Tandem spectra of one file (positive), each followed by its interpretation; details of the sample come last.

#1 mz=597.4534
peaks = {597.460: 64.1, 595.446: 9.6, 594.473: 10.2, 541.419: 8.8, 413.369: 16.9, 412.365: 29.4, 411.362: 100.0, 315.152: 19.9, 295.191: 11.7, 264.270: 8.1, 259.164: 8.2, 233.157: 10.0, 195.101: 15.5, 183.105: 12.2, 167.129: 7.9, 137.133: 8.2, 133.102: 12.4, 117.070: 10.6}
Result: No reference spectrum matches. Formula: undetermined. Fragments with one fitting formula: 133.102 C10H13+, 117.070 C9H9+. Eluted at 642 s.

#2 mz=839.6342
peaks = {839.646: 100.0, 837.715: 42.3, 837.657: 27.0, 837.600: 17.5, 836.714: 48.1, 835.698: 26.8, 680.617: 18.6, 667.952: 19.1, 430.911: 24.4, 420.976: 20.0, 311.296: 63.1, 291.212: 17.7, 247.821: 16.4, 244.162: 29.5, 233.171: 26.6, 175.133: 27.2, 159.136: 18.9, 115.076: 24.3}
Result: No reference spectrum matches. Formula: undetermined. Fragments with one fitting formula: 115.076 C6H11O2+. Eluted at 774 s.

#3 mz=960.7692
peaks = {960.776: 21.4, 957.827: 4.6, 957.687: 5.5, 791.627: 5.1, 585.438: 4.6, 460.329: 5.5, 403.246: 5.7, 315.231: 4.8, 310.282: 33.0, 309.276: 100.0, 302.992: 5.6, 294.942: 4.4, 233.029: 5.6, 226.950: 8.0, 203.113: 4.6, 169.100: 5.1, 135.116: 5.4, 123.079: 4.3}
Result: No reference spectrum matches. Formula: undetermined. Fragments with one fitting formula: 169.100 C13H13+, 135.116 C10H15+. Eluted at 763 s.

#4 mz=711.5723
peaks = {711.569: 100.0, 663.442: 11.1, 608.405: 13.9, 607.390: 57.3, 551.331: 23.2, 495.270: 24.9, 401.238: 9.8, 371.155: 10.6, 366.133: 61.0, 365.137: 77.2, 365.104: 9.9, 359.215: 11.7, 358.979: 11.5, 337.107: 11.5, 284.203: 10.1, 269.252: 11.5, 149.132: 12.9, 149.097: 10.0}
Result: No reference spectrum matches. Formula: undetermined. Fragments with one fitting formula: 149.132 C11H17+. Eluted at 769 s.

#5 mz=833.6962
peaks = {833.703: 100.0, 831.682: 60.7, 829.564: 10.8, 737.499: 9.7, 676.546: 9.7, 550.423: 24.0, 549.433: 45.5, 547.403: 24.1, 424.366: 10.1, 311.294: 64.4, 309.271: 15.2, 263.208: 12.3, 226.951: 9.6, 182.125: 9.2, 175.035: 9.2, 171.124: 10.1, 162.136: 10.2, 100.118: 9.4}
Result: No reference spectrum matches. Formula: undetermined. Eluted at 780 s.

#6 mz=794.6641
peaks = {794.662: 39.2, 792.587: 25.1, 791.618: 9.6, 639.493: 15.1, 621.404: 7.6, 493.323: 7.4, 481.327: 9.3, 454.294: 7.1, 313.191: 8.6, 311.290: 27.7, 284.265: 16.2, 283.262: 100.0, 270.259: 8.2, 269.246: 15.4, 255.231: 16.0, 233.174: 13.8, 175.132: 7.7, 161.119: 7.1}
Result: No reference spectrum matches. Formula: undetermined. Eluted at 756 s.

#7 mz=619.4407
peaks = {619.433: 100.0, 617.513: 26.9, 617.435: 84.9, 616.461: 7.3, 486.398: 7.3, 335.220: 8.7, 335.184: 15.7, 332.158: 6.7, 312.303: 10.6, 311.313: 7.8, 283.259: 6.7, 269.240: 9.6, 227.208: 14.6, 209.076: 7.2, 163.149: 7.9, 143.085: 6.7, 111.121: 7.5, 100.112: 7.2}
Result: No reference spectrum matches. Formula: undetermined. Fragments with one fitting formula: 143.085 C11H11+, 100.112 C6H14N+. Eluted at 642 s.

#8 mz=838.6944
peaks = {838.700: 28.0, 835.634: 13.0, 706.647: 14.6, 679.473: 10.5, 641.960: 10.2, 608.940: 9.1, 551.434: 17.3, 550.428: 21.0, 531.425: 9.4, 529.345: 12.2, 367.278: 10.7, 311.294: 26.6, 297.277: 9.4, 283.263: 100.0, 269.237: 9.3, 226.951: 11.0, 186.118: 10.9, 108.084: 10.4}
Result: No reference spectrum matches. Formula: undetermined. Eluted at 754 s.

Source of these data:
Organism or sample type: Homo sapiens
MS platform: maXis
Study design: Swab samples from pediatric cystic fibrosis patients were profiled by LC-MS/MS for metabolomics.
Method: maXis LC-MS/MS
Clinical group: pediatric cystic fibrosis
Project: Pediatric CF samples
